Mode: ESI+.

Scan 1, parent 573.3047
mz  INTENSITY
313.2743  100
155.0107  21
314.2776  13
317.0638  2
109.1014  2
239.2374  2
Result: Probably LPI 16:0, C25H49O12P, as [M+H]+. Elutes at 438 s.
Fragment ions: 313.2743 = C19H37O3+; 155.0107 = C3H8O5P+

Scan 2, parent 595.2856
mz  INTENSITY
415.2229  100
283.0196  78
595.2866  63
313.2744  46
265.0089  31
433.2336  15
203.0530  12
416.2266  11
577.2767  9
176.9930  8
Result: Probably LPI 16:0, C25H49O12P, as [M+Na]+. Elutes at 440 s.
Fragment ions: 595.2866 = C25H49NaO12P+ (precursor); 577.2767 = C25H47NaO11P+ (H2O lost); 433.2336 = C19H39NaO7P+ (C6H10O5 lost); 415.2229 = C19H37NaO6P+ (C6H12O6 lost); 313.2744 = C19H37O3+; 283.0196 = C6H13NaO9P+; 265.0089 = C6H11NaO8P+; 203.0530 = C6H12NaO6+; 176.9930 = C3H7NaO5P+

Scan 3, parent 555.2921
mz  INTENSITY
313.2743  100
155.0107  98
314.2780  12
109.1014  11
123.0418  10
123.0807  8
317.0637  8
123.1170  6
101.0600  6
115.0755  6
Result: Probably LPI 16:0, C25H49O12P, as [M+H-H2O]+. This scan alone may not settle the call. Elutes at 441 s.
Fragment ions: 317.0637 = C9H18O10P+; 313.2743 = C19H37O3+; 155.0107 = C3H8O5P+; 123.1170 = C9H15+; 115.0755 = C6H11O2+; 109.1014 = C8H13+; 101.0600 = C5H9O2+

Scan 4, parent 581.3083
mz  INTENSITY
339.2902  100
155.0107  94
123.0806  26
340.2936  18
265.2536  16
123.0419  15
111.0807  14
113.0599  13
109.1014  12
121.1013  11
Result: C29H45N2O10+; most likely C29H44N2O10 as [M+H]+. No structure assigned. Class: Carboxylic acids and derivatives. This scan alone may not settle the call. Elutes at 445 s.
Fragment ions: 339.2902 = C21H39O3+; 265.2536 = C18H33O+; 121.1013 = C9H13+; 113.0599 = C6H9O2+; 111.0807 = C7H11O+; 109.1014 = C8H13+

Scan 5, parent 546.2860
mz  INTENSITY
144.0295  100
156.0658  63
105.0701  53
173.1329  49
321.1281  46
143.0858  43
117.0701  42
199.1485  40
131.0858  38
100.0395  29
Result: Ranked ion formulas (unconfirmed): C33H40NO6+ (score 0.65, explains 94%). Assuming C33H40NO6+: peaks explained: 199.1485 C15H19+, 173.1329 C13H17+, 156.0658 C7H10NO3+, 144.0295 C5H6NO4+, 143.0858 C11H11+, 131.0858 C10H11+, 117.0701 C9H9+, 105.0701 C8H9+, 100.0395 C4H6NO2+. Elutes at 446 s.

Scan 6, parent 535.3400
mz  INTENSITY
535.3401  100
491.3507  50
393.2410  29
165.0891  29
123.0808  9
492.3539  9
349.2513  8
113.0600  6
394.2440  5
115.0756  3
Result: Tentative composition C32H48NaO5+. Elutes at 451 s.
Chance of each structure for C32H48O5 [M+Na]+: 11-oxoursolic acid acetate, CC(=O)OC1CCC2(C)C(CCC3(C)C2C(=O)C=C2C4C(C)C(C)CCC4(C(=O)O)CCC23C)C1(C)C, p=0.19; none of these, p=0.81
Fragment ions: 535.3401 = C32H48NaO5+ (precursor); 491.3507 = C31H48NaO3+ (CO2 lost); 165.0891 = C8H14NaO2+; 115.0756 = C6H11O2+; 113.0600 = C6H9O2+

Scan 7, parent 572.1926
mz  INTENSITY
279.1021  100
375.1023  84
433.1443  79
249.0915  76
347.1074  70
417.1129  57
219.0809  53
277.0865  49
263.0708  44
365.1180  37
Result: Tentative composition C32H30NO9+. Another ion of the same compound would help confirm this. Elutes at 454 s.
Fragment ions: 433.1443 = C29H21O4+ (C3H9NO5 lost); 375.1023 = C26H15O3+ (C6H15NO6 lost); 365.1180 = C25H17O3+; 347.1074 = C25H15O2+; 279.1021 = C18H15O3+; 277.0865 = C18H13O3+; 263.0708 = C17H11O3+; 249.0915 = C17H13O2+; 219.0809 = C16H11O+

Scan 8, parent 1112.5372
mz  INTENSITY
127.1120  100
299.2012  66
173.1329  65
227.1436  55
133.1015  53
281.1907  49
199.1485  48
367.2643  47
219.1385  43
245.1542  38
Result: Fragments with one fitting formula: 173.1329 C13H17+, 133.1015 C10H13+, 127.1120 C8H15O+. Elutes at 457 s.

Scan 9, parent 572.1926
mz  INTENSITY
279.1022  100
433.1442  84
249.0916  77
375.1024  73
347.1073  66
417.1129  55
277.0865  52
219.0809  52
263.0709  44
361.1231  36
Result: Ranked ion formulas (unconfirmed): C32H30NO9+ (score 0.41, explains 94%). Elutes at 460 s.

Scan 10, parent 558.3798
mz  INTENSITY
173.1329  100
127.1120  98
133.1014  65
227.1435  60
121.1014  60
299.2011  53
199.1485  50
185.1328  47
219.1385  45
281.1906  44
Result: C33H52NO6+; most likely C33H48O6 as [M+NH4]+. No structure assigned. Elutes at 462 s.
Chance of each structure for C33H48O6 [M+NH4]+: Leptomycin, CCC(C=CC1OC(=O)C=CC1C)=CC(C)CC=CC(C)=CC(C)C(=O)C(C)C(O)C(C)CC(C)=CC(=O)O, p=0.24; none of these, p=0.76
Fragment ions: 299.2011 = C20H27O2+; 281.1906 = C20H25O+; 227.1435 = C16H19O+; 219.1385 = C14H19O2+; 199.1485 = C15H19+; 185.1328 = C14H17+; 173.1329 = C13H17+; 133.1014 = C10H13+; 127.1120 = C8H15O+; 121.1014 = C9H13+

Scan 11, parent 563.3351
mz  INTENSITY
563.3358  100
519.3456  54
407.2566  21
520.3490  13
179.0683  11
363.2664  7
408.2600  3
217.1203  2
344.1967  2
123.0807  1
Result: [M+Na]+ of C33H48O6; best candidate, uncertain: Leptomycin, CCC(C=CC1OC(=O)C=CC1C)=CC(C)CC=CC(C)=CC(C)C(=O)C(C)C(O)C(C)CC(C)=CC(=O)O. Elutes at 462 s.
Chance of each structure for C33H48O6 [M+Na]+: Leptomycin, CCC(C=CC1OC(=O)C=CC1C)=CC(C)CC=CC(C)=CC(C)C(=O)C(C)C(O)C(C)CC(C)=CC(=O)O, p=0.57; none of these, p=0.43
Fragment ions: 563.3358 = C33H48NaO6+ (precursor); 519.3456 = C32H48NaO4+ (CO2 lost); 179.0683 = C8H12NaO3+

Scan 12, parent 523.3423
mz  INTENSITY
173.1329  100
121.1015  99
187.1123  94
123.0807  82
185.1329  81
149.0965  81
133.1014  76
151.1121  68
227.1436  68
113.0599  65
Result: [M+H-H2O]+ of C33H48O6; a weak lead is Leptomycin, CCC(C=CC1OC(=O)C=CC1C)=CC(C)CC=CC(C)=CC(C)C(=O)C(C)C(O)C(C)CC(C)=CC(=O)O or something close to it. Elutes at 464 s.
Chance of each structure for C33H48O6 [M+H-H2O]+: Leptomycin, CCC(C=CC1OC(=O)C=CC1C)=CC(C)CC=CC(C)=CC(C)C(=O)C(C)C(O)C(C)CC(C)=CC(=O)O, p=0.19; none of these, p=0.81
Fragment ions: 227.1436 = C16H19O+; 187.1123 = C13H15O+; 185.1329 = C14H17+; 173.1329 = C13H17+; 151.1121 = C10H15O+; 149.0965 = C10H13O+; 133.1014 = C10H13+; 121.1015 = C9H13+; 113.0599 = C6H9O2+

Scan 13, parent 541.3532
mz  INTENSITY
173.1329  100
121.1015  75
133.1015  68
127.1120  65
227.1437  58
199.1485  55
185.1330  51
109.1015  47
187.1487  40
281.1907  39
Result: C33H49O6+; most likely C33H48O6 as [M+H]+. No structure assigned. Elutes at 464 s.
Chance of each structure for C33H48O6 [M+H]+: Leptomycin, CCC(C=CC1OC(=O)C=CC1C)=CC(C)CC=CC(C)=CC(C)C(=O)C(C)C(O)C(C)CC(C)=CC(=O)O, p=0.24; none of these, p=0.76
Fragment ions: 281.1907 = C20H25O+; 227.1437 = C16H19O+; 199.1485 = C15H19+; 187.1487 = C14H19+; 185.1330 = C14H17+; 173.1329 = C13H17+; 133.1015 = C10H13+; 127.1120 = C8H15O+; 121.1015 = C9H13+; 109.1015 = C8H13+

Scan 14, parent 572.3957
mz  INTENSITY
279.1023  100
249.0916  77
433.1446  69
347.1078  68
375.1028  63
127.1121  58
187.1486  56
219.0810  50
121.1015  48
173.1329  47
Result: Fragments with one fitting formula: 173.1329 C13H17+, 127.1121 C8H15O+, 121.1015 C9H13+. Elutes at 467 s.

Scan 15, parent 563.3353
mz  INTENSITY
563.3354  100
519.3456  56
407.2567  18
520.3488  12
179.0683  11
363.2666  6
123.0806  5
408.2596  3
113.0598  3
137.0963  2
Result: [M+Na]+ of C33H48O6; best candidate, uncertain: Leptomycin, CCC(C=CC1OC(=O)C=CC1C)=CC(C)CC=CC(C)=CC(C)C(=O)C(C)C(O)C(C)CC(C)=CC(=O)O. Elutes at 468 s.
Chance of each structure for C33H48O6 [M+Na]+: Leptomycin, CCC(C=CC1OC(=O)C=CC1C)=CC(C)CC=CC(C)=CC(C)C(=O)C(C)C(O)C(C)CC(C)=CC(=O)O, p=0.55; none of these, p=0.45
Fragment ions: 563.3354 = C33H48NaO6+ (precursor); 519.3456 = C32H48NaO4+ (CO2 lost); 179.0683 = C8H12NaO3+; 137.0963 = C9H13O+; 113.0598 = C6H9O2+

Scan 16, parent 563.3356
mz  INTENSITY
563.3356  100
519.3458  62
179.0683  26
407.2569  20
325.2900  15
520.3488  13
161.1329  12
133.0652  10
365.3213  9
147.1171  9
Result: Tentative composition C33H48NaO6+. Elutes at 473 s.
Chance of each structure for C33H48O6 [M+Na]+: Leptomycin, CCC(C=CC1OC(=O)C=CC1C)=CC(C)CC=CC(C)=CC(C)C(=O)C(C)C(O)C(C)CC(C)=CC(=O)O, p=0.39; none of these, p=0.61
Fragment ions: 563.3356 = C33H48NaO6+ (precursor); 519.3458 = C32H48NaO4+ (CO2 lost); 365.3213 = C27H41+ (C6H7NaO6 lost); 325.2900 = C24H37+; 179.0683 = C8H12NaO3+; 161.1329 = C12H17+; 147.1171 = C11H15+; 133.0652 = C9H9O+

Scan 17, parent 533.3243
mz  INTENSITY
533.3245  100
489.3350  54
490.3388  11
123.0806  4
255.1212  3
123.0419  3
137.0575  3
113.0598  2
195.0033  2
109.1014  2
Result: Tentative composition C32H46NaO5+. Elutes at 475 s.
Fragment ions: 533.3245 = C32H46NaO5+ (precursor); 489.3350 = C31H46NaO3+ (CO2 lost); 255.1212 = C11H20NaO5+; 137.0575 = C6H10NaO2+; 113.0598 = C6H9O2+

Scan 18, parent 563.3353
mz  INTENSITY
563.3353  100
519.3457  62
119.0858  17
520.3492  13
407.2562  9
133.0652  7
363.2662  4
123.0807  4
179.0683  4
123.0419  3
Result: [M+Na]+ of C33H48O6; best candidate, uncertain: Leptomycin, CCC(C=CC1OC(=O)C=CC1C)=CC(C)CC=CC(C)=CC(C)C(=O)C(C)C(O)C(C)CC(C)=CC(=O)O. Elutes at 478 s.
Chance of each structure for C33H48O6 [M+Na]+: Leptomycin, CCC(C=CC1OC(=O)C=CC1C)=CC(C)CC=CC(C)=CC(C)C(=O)C(C)C(O)C(C)CC(C)=CC(=O)O, p=0.53; none of these, p=0.47
Fragment ions: 563.3353 = C33H48NaO6+ (precursor); 519.3457 = C32H48NaO4+ (CO2 lost); 179.0683 = C8H12NaO3+; 133.0652 = C9H9O+; 119.0858 = C9H11+

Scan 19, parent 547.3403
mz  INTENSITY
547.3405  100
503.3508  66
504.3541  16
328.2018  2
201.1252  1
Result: Tentative composition C33H48NaO5+. Elutes at 482 s.
Fragment ions: 547.3405 = C33H48NaO5+ (precursor); 503.3508 = C32H48NaO3+ (CO2 lost)

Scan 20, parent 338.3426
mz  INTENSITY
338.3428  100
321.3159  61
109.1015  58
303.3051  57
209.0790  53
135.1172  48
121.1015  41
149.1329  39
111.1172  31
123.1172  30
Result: Tentatively the lipid FA 22:1 amide (C22H43NO, [M+H]+). Elutes at 490 s.
Fragment ions: 338.3428 = C22H44NO+ (precursor); 321.3159 = C22H41O+ (NH3 lost); 303.3051 = C22H39+ (H2O + NH3 lost); 149.1329 = C11H17+ (C11H27NO lost); 135.1172 = C10H15+; 123.1172 = C9H15+; 121.1015 = C9H13+; 111.1172 = C8H15+; 109.1015 = C8H13+

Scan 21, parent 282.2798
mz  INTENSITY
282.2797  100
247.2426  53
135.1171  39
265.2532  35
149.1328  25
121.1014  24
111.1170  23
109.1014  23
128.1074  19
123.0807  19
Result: Tentatively the lipid FA 18:1 amide (C18H35NO, [M+H]+). Elutes at 499 s.
Fragment ions: 282.2797 = C18H36NO+ (precursor); 265.2532 = C18H33O+ (NH3 lost); 247.2426 = C18H31+ (H2O + NH3 lost); 149.1328 = C11H17+ (C7H19NO lost); 135.1171 = C10H15+ (C8H21NO lost); 128.1074 = C7H14NO+ (C11H22 lost); 121.1014 = C9H13+ (C9H23NO lost); 111.1170 = C8H15+ (C10H21NO lost); 109.1014 = C8H13+ (C10H23NO lost)

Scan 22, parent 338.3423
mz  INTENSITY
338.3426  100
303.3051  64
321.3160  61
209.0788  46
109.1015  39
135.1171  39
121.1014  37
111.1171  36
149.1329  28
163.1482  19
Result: Tentatively the lipid FA 22:1 amide (C22H43NO, [M+H]+). Elutes at 501 s.
Fragment ions: 338.3426 = C22H44NO+ (precursor); 321.3160 = C22H41O+ (NH3 lost); 303.3051 = C22H39+ (H2O + NH3 lost); 163.1482 = C12H19+ (C10H25NO lost); 149.1329 = C11H17+ (C11H27NO lost); 135.1171 = C10H15+; 121.1014 = C9H13+; 111.1171 = C8H15+; 109.1015 = C8H13+

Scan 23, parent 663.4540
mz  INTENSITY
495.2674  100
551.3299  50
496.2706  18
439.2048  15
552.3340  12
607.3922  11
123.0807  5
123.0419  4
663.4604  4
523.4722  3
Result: [M+H]+ of C42H63O4P, probably Tris(2,4-di-tert-butylphenyl)phosphate, CC(C)(C)c1ccc(OP(=O)(Oc2ccc(C(C)(C)C)cc2C(C)(C)C)Oc2ccc(C(C)(C)C)cc2C(C)(C)C)c(C(C)(C)C)c1. Elutes at 508 s.
Chance of each structure for C42H63O4P [M+H]+: Tris(2,4-di-tert-butylphenyl)phosphate, CC(C)(C)c1ccc(OP(=O)(Oc2ccc(C(C)(C)C)cc2C(C)(C)C)Oc2ccc(C(C)(C)C)cc2C(C)(C)C)c(C(C)(C)C)c1, p=0.82; none of these, p=0.18
Fragment ions: 663.4604 = C42H64O4P+ (precursor); 607.3922 = C38H56O4P+ (C4H8 lost); 551.3299 = C34H48O4P+ (C8H16 lost); 495.2674 = C30H40O4P+ (C12H24 lost); 439.2048 = C26H32O4P+

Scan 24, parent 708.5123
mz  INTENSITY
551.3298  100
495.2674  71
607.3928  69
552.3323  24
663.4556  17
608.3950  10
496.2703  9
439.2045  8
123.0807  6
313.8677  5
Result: Precursor loses C2H7N to 663.4556. Elutes at 514 s.

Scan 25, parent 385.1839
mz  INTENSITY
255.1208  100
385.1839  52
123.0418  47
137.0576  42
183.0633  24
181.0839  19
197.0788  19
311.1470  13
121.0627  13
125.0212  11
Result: Tentative composition C17H30NaO8+. Elutes at 584 s.
Fragment ions: 385.1839 = C17H30NaO8+ (precursor); 311.1470 = C14H24NaO6+ (C3H6O2 lost); 255.1208 = C11H20NaO5+ (C6H10O3 lost); 197.0788 = C8H14NaO4+ (C9H16O4 lost); 183.0633 = C7H12NaO4+; 181.0839 = C8H14NaO3+; 137.0576 = C6H10NaO2+; 125.0212 = C4H6NaO3+; 121.0627 = C6H10NaO+

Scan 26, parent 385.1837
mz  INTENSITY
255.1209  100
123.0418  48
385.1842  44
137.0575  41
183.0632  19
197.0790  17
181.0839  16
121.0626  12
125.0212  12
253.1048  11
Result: Tentative composition C17H30NaO8+. Elutes at 592 s.
Fragment ions: 385.1842 = C17H30NaO8+ (precursor); 255.1209 = C11H20NaO5+ (C6H10O3 lost); 253.1048 = C11H18NaO5+ (C6H12O3 lost); 197.0790 = C8H14NaO4+ (C9H16O4 lost); 183.0632 = C7H12NaO4+; 181.0839 = C8H14NaO3+; 137.0575 = C6H10NaO2+; 125.0212 = C4H6NaO3+; 121.0626 = C6H10NaO+

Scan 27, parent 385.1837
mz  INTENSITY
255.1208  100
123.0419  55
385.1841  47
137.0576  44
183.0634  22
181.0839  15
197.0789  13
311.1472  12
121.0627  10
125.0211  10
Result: Tentative composition C17H30NaO8+. Elutes at 598 s.
Fragment ions: 385.1841 = C17H30NaO8+ (precursor); 255.1208 = C11H20NaO5+ (C6H10O3 lost); 197.0789 = C8H14NaO4+ (C9H16O4 lost); 183.0634 = C7H12NaO4+; 181.0839 = C8H14NaO3+; 137.0576 = C6H10NaO2+; 125.0211 = C4H6NaO3+; 121.0627 = C6H10NaO+

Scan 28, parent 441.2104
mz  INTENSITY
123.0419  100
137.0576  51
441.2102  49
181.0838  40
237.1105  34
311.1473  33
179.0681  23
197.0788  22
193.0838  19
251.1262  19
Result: C20H34NaO9+; most likely C20H34O9 as [M+Na]+. No structure assigned. Elutes at 609 s.
Fragment ions: 441.2102 = C20H34NaO9+ (precursor); 251.1262 = C12H20NaO4+ (C8H14O5 lost); 237.1105 = C11H18NaO4+; 197.0788 = C8H14NaO4+; 193.0838 = C9H14NaO3+; 181.0838 = C8H14NaO3+; 179.0681 = C8H12NaO3+; 137.0576 = C6H10NaO2+

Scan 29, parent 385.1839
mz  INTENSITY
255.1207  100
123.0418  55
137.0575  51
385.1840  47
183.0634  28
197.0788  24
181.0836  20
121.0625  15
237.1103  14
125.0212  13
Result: Tentative composition C17H30NaO8+. Elutes at 610 s.
Fragment ions: 385.1840 = C17H30NaO8+ (precursor); 255.1207 = C11H20NaO5+ (C6H10O3 lost); 237.1103 = C11H18NaO4+ (C6H12O4 lost); 197.0788 = C8H14NaO4+ (C9H16O4 lost); 183.0634 = C7H12NaO4+; 181.0836 = C8H14NaO3+; 137.0575 = C6H10NaO2+; 125.0212 = C4H6NaO3+; 121.0625 = C6H10NaO+

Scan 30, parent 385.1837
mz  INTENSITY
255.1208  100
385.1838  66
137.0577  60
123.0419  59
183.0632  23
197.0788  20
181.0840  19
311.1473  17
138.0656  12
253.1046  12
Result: Tentative composition C17H30NaO8+. Elutes at 617 s.
Fragment ions: 385.1838 = C17H30NaO8+ (precursor); 255.1208 = C11H20NaO5+ (C6H10O3 lost); 253.1046 = C11H18NaO5+ (C6H12O3 lost); 197.0788 = C8H14NaO4+ (C9H16O4 lost); 183.0632 = C7H12NaO4+; 181.0840 = C8H14NaO3+; 137.0577 = C6H10NaO2+

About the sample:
Source: Streptomyces sp.
Mass spectrometer: Q Exactive
Run details: extract: methanol; material: culture extract; medium: ISP-2 agar; time: 14 days; method: C18 reversed phase, positive mode DDA, Q Exactive
Dataset: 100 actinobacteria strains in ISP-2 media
